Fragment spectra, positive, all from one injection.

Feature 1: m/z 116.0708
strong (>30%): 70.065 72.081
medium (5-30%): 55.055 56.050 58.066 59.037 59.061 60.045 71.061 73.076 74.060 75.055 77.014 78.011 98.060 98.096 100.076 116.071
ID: [M+H]+ of C5H9NO2, probably Proline, O=C(O)C1CCCN1. RT 5.9 min.
Structure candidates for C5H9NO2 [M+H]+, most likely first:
- Proline, O=C(O)C1CCCN1 71%
- 2-(prop-1-enylamino)acetic acid, CC=CNCC(=O)O 5%
- none of these 24%
Fragment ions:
- m/z 55.055 C4H7+ (loss of CH3NO2)
- m/z 56.050 C3H6N+ (loss of C2H4O2)
- m/z 58.066 C3H8N+ (loss of C2H2O2)
- m/z 60.045 C2H6NO+ (loss of C3H4O)
- m/z 70.065 C4H8N+ pyrrolinium (proline/pyrrolidine immonium)
- m/z 72.081 C4H10N+ (loss of CO2)
- m/z 74.060 C3H8NO+ (loss of C2H2O)
- m/z 98.060 C5H8NO+ (loss of H2O)
- m/z 116.071 C5H10NO2+ precursor

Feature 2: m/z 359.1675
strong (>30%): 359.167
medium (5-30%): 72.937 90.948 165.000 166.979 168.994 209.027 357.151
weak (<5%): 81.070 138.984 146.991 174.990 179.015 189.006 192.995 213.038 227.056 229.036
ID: Reads as iron adduct ion (FeC17H35O2S+). RT 5.7 min.

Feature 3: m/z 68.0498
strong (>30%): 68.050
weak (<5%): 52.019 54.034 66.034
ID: Likely formula C4H5N ([M+H]+, ion C4H6N+). RT 5.8 min.

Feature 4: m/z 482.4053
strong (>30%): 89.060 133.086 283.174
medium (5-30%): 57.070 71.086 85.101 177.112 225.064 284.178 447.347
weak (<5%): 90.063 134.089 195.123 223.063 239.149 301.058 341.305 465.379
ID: Likely formula C25H52O7 ([M+NH4]+, ion C25H56NO7+). RT 5.6 min.
Structure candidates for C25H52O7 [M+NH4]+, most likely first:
- CCCCCCCCCCCCCOCCOCCOCCOCCOCCOCCO 13%
- CCCCCCCCCCCC(C)OCCOCCOCCOCCOCCOCCO (in silico) 7%
- none of these 80%
Fragment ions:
- m/z 57.070 C4H9+
- m/z 71.086 C5H11+
- m/z 85.101 C6H13+
- m/z 239.149 C10H23O6+
- m/z 283.174 C12H27O7+
- m/z 465.379 C25H53O7+ (loss of NH3)

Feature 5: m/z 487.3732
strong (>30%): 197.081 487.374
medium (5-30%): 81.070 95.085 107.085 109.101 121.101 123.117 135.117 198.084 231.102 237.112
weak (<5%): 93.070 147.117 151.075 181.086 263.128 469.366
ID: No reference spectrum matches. Tentative formulas, best first: C26H51N2O6+ (score 0.90, explains 100%). If right, neutral C26H50N2O6, [M+H]+. Under C26H51N2O6+: assigned ions: 469.366 C26H49N2O5+, 263.128 C15H19O4+, 237.112 C13H17O4+, 231.102 C14H15O3+, 197.081 C10H13O4+, 181.086 C10H13O3+, 151.075 C9H11O2+, 147.117 C11H15+, 135.117 C10H15+, 123.117 C9H15+, 121.101 C9H13+, 109.101 C8H13+, 107.085 C8H11+, 95.085 C7H11+, 93.070 C7H9+, 81.070 C6H9+. RT 5.6 min.

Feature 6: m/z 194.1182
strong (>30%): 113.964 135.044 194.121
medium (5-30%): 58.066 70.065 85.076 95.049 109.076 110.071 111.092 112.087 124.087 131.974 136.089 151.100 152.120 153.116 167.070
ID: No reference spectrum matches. No confident formula. Neutral losses: C3H9N to 135.044. Fragments with one fitting formula: 85.076 C4H9N2+, 70.065 C4H8N+, 58.066 C3H8N+. RT 5.6 min.

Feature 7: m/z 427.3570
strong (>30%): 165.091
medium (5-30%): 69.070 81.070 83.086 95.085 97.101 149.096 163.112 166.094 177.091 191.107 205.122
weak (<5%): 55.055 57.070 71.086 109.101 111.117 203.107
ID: Likely formula C29H46O2 ([M+H]+, ion C29H47O2+). RT 5.8 min.
Structure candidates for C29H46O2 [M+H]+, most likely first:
- CC(C)=CCCC(C)=CCCC(C)CCCC1(C)CCc2c(C)c(O)c(C)c(C)c2O1 49%
- none of these 51%
Fragment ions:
- m/z 55.055 C4H7+
- m/z 57.070 C4H9+
- m/z 69.070 C5H9+
- m/z 81.070 C6H9+
- m/z 83.086 C6H11+
- m/z 95.085 C7H11+
- m/z 97.101 C7H13+
- m/z 149.096 C10H13O+
- m/z 163.112 C11H15O+
- m/z 165.091 C10H13O2+
- m/z 177.091 C11H13O2+
- m/z 191.107 C12H15O2+
- m/z 203.107 C13H15O2+
- m/z 205.122 C13H17O2+

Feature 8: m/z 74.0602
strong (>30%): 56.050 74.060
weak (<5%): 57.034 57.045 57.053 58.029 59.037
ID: Likely formula C3H7NO ([M+H]+, ion C3H8NO+). RT 5.7 min.
Structure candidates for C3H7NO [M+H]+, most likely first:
- Aminoacetone, CC(=O)CN 42%
- Acetone oxime, CC(C)=NO 6%
- N-Methylacetamide, CNC(C)=O 3%
- 3-Aminopropanal, NCCC=O 3%
- none of these 46%
Fragment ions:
- m/z 56.050 C3H6N+ (loss of H2O)
- m/z 57.034 C3H5O+ (loss of NH3)
- m/z 58.029 C2H4NO+ (loss of CH4)
- m/z 74.060 C3H8NO+ precursor

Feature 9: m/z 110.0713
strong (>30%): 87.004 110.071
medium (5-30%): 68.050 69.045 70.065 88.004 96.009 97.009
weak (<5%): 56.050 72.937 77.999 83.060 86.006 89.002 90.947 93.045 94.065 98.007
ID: Composition C5H8N3+; not identified further. This scan alone may not settle the call. Some main peaks are unassigned, so the spectrum may be mixed. RT 5.7 min.

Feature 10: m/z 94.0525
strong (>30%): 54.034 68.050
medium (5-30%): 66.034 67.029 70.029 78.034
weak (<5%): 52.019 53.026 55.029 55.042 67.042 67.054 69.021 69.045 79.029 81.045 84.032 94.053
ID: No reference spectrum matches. No confident formula. Fragments with one fitting formula: 78.034 C5H4N+, 67.029 C3H3N2+, 66.034 C4H4N+, 54.034 C3H4N+. RT 5.8 min.

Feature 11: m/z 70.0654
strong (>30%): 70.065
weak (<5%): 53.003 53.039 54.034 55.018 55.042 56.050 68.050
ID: Likely formula C4H7N ([M+H]+, ion C4H8N+). RT 5.7 min.
Structure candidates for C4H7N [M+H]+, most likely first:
- 1-Pyrroline, C1=NCCC1 15%
- 2-methylcyclopropan-1-imine, CC1CC1=N 4%
- none of these 81%
Fragment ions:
- m/z 53.039 C4H5+ (loss of NH3)
- m/z 54.034 C3H4N+ (loss of CH4)
- m/z 56.050 C3H6N+ (loss of CH2)
- m/z 70.065 C4H8N+ precursor

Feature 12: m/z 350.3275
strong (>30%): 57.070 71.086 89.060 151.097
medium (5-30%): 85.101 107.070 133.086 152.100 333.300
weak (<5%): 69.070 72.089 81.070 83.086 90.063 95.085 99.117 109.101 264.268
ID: Tentatively 2-[2-(2-tridecoxyethoxy)ethoxy]ethanol, CCCCCCCCCCCCCOCCOCCOCCO or a related isomer (C19H40O4, [M+NH4]+). RT 5.6 min.
Structure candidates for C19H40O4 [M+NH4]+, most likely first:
- 2-[2-(2-tridecoxyethoxy)ethoxy]ethanol, CCCCCCCCCCCCCOCCOCCOCCO 59%
- 2-[2-[2-(11-methyldodecoxy)ethoxy]ethoxy]ethanol, CC(C)CCCCCCCCCCOCCOCCOCCO 7%
- none of these 34%
Fragment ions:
- m/z 57.070 C4H9+
- m/z 71.086 C5H11+
- m/z 85.101 C6H13+
- m/z 107.070 C4H11O3+
- m/z 151.097 C6H15O4+
- m/z 333.300 C19H41O4+ (loss of NH3)

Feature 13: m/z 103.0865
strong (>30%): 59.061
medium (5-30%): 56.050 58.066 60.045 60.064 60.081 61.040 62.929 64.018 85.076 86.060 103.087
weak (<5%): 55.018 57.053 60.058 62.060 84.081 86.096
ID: Likely formula C4H10N2O ([M+H]+, ion C4H11N2O+). RT 5.8 min.
Fragment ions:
- m/z 56.050 C3H6N+ (loss of CH5NO)
- m/z 58.066 C3H8N+ (loss of CH3NO)
- m/z 59.061 C2H7N2+ (loss of C2H4O)
- m/z 60.045 C2H6NO+ (loss of C2H5N)
- m/z 60.081 C3H10N+ (loss of HNCO)
- m/z 85.076 C4H9N2+ (loss of H2O)
- m/z 86.060 C4H8NO+ (loss of NH3)
- m/z 103.087 C4H11N2O+ precursor

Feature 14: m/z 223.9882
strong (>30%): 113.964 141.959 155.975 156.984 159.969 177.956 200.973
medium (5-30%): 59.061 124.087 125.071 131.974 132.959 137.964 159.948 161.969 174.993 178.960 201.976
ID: Likely inorganic or metal-containing ion. RT 5.6 min.

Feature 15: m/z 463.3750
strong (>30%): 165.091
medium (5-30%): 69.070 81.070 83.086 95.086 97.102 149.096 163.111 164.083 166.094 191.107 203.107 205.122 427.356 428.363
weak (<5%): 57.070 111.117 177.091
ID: Tentatively Cc1c(C)c2c(c(C)c1O)CCC(C)(CCCC(C)CCCC(C)(O)CCCC(C)(C)O)O2 or a related isomer (C29H50O4, [M+H]+). Likely class: Prenol lipids. RT 5.8 min.
Structure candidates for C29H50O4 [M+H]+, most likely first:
- Cc1c(C)c2c(c(C)c1O)CCC(C)(CCCC(C)CCCC(C)(O)CCCC(C)(C)O)O2 15%
- Cc1c(C)c2c(c(C)c1O)CCC(C)(CCCC(C)CC(O)CC(C)CCCC(C)(C)O)O2 5%
- none of these 80%
Fragment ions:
- m/z 57.070 C4H9+
- m/z 69.070 C5H9+
- m/z 81.070 C6H9+
- m/z 83.086 C6H11+
- m/z 95.086 C7H11+
- m/z 97.102 C7H13+
- m/z 111.117 C8H15+
- m/z 149.096 C10H13O+
- m/z 163.111 C11H15O+
- m/z 165.091 C10H13O2+
- m/z 177.091 C11H13O2+
- m/z 191.107 C12H15O2+
- m/z 203.107 C13H15O2+
- m/z 205.122 C13H17O2+
- m/z 427.356 C29H47O2+ (loss of 2 H2O)
- m/z 428.363 C29H48O2+•

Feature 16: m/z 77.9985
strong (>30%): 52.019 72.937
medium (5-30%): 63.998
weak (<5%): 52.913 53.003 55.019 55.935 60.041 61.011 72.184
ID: Likely inorganic or metal-containing ion. This scan alone may not settle the call. RT 5.6 min.

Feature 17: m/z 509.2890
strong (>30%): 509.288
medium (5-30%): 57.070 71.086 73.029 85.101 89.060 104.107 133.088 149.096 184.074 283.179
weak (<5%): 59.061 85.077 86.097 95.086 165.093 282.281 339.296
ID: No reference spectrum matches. No confident formula. Fragments with one fitting formula: 104.107 C5H14NO+, 95.086 C7H11+, 89.060 C4H9O2+, 86.097 C5H12N+, 85.101 C6H13+, 85.077 C4H9N2+, 73.029 C3H5O2+, 71.086 C5H11+, 59.061 C2H7N2+, 57.070 C4H9+. RT 5.7 min.

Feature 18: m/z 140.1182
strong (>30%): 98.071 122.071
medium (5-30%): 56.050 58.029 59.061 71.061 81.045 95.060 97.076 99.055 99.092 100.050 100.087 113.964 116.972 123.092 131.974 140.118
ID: Likely formula C7H13N3 ([M+H]+, ion C7H14N3+). RT 5.8 min.

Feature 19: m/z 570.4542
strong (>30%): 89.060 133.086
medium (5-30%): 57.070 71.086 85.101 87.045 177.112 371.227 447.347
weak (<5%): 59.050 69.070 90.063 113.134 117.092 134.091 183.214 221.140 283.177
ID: Likely formula C29H60O9 ([M+NH4]+, ion C29H64NO9+). RT 5.6 min.
Structure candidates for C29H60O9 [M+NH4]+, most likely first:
- CCCCCCCCCCCCCOCCOCCOCCOCCOCCOCCOCCOCCO 22%
- CCCCCCCCCCCC(C)OCCOCCOCCOCCOCCOCCOCCOCCO 15%
- none of these 63%
Fragment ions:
- m/z 57.070 C4H9+
- m/z 71.086 C5H11+
- m/z 85.101 C6H13+
- m/z 87.045 C4H7O2+
- m/z 89.060 C4H9O2+
- m/z 133.086 C6H13O3+
- m/z 177.112 C8H17O4+
- m/z 371.227 C16H35O9+

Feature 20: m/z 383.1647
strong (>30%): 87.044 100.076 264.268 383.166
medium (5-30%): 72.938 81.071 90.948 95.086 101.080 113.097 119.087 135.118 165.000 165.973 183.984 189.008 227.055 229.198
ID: Reads as iron adduct ion (FeC14H35N2O4S+). RT 5.7 min.

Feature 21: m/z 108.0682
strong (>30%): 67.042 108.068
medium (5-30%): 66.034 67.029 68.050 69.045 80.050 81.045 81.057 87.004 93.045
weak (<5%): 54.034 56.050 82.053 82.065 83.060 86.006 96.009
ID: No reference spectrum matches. No confident formula. Neutral losses: HCN to 81.057. Fragments with one fitting formula: 93.045 C5H5N2+, 81.045 C4H5N2+, 80.050 C5H6N+, 69.045 C3H5N2+, 68.050 C4H6N+, 67.029 C3H3N2+, 66.034 C4H4N+. RT 5.8 min.

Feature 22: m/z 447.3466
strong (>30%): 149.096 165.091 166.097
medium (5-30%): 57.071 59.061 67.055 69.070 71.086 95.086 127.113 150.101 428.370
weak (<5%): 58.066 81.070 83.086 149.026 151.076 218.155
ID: Tentative composition C28H47O4+. RT 5.7 min.
Structure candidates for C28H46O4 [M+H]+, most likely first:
- Cc1c(C)c2c(c(C)c1O)CCC(C)(CCC(C)CCCC(C)CCCC(C)C(=O)O)O2 (in silico) 6%
- Cc1c(C)c2c(c(C)c1OCCCC(=O)O)CCC(C)(CCCC(C)CCCC(C)C)O2 4%
- CCC(Oc1c(C)c(C)c2c(c1C)CCC(C)(CCCC(C)CCCC(C)C)O2)C(=O)O 3%
- none of these 87%
Fragment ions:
- m/z 57.071 C4H9+
- m/z 67.055 C5H7+
- m/z 69.070 C5H9+
- m/z 71.086 C5H11+
- m/z 81.070 C6H9+
- m/z 83.086 C6H11+
- m/z 95.086 C7H11+
- m/z 127.113 C8H15O+
- m/z 149.096 C10H13O+
- m/z 151.076 C9H11O2+
- m/z 165.091 C10H13O2+

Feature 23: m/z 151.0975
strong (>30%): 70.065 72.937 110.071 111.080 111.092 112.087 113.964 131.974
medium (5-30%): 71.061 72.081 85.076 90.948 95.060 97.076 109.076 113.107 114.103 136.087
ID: Tentative composition C7H11N4+. RT 5.6 min.
Fragment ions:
- m/z 70.065 C4H8N+ (loss of C3H3N3)
- m/z 71.061 C3H7N2+ (loss of C4H4N2)
- m/z 85.076 C4H9N2+ (loss of C3H2N2)
- m/z 95.060 C5H7N2+ (loss of C2H4N2)
- m/z 97.076 C5H9N2+ (loss of C2H2N2)
- m/z 109.076 C6H9N2+ (loss of CH2N2)
- m/z 110.071 C5H8N3+ (loss of C2H3N)
- m/z 111.092 C6H11N2+ (loss of CN2)
- m/z 112.087 C5H10N3+ (loss of C2HN)

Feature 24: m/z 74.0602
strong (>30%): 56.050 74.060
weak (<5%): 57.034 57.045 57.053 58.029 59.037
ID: Likely formula C3H7NO ([M+H]+, ion C3H8NO+). RT 5.9 min.
Structure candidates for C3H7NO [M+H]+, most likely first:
- Aminoacetone, CC(=O)CN 42%
- Acetone oxime, CC(C)=NO 6%
- N-Methylacetamide, CNC(C)=O 3%
- 3-Aminopropanal, NCCC=O 3%
- none of these 46%
Fragment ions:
- m/z 56.050 C3H6N+ (loss of H2O)
- m/z 57.034 C3H5O+ (loss of NH3)
- m/z 58.029 C2H4NO+ (loss of CH4)
- m/z 74.060 C3H8NO+ precursor

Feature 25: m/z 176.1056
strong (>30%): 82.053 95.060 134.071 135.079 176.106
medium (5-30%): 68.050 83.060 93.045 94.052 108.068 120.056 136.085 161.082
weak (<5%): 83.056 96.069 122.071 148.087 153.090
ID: Tentative composition C11H14NO+. The call may need more than this one scan. RT 5.9 min.

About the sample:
Source: Mus musculus
Instrument: Q-Exactive
Preparation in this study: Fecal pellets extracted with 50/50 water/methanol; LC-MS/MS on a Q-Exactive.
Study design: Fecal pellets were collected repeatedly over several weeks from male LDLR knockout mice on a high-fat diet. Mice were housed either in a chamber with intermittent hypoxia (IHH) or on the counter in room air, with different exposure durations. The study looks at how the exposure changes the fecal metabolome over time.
Extract: 50/50 water/methanol
Dose: 8 weeks
Treatment: intermittent hypoxia (IHH)
Medium: high-fat diet
Genotype: LDLR knockout
Setting: In chamber
Time: collection 11
Cage: 1
Latitude and longitude as deposited: 32.84 N, 117.26 W
Material: feces
Project: Mouse Fecal Metabolites
